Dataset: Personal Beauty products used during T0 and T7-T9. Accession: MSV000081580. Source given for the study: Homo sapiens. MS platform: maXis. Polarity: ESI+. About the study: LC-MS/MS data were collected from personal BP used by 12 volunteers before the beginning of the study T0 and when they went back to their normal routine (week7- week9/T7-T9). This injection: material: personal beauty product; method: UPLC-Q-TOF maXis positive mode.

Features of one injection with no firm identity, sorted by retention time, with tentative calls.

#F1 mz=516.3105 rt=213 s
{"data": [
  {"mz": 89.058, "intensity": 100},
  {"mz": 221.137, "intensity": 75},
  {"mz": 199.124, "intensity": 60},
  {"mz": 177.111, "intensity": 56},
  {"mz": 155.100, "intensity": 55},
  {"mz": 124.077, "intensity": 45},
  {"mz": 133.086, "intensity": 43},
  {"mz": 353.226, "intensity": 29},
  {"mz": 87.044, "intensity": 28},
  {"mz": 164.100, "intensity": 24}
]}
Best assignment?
Fragments with one fitting formula: 87.044 C4H7O2+.

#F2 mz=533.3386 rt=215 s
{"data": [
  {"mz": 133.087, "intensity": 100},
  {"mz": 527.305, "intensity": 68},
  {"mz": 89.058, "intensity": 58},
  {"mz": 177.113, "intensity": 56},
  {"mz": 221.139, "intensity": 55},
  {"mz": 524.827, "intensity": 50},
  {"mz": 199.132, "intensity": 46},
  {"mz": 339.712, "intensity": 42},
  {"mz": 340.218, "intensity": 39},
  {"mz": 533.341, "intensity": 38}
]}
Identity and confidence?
Unknown.

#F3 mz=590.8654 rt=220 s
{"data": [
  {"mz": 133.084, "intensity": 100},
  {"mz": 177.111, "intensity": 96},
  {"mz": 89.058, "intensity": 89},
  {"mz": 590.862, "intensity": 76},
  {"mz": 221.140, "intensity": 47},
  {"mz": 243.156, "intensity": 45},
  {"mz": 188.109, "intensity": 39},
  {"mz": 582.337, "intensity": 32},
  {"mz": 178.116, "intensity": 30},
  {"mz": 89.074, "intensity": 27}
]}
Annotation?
Fragments with one fitting formula: 89.058 C4H9O2+. Often a marker: 89.058 (polyethylene glycol unit); isomers are possible.
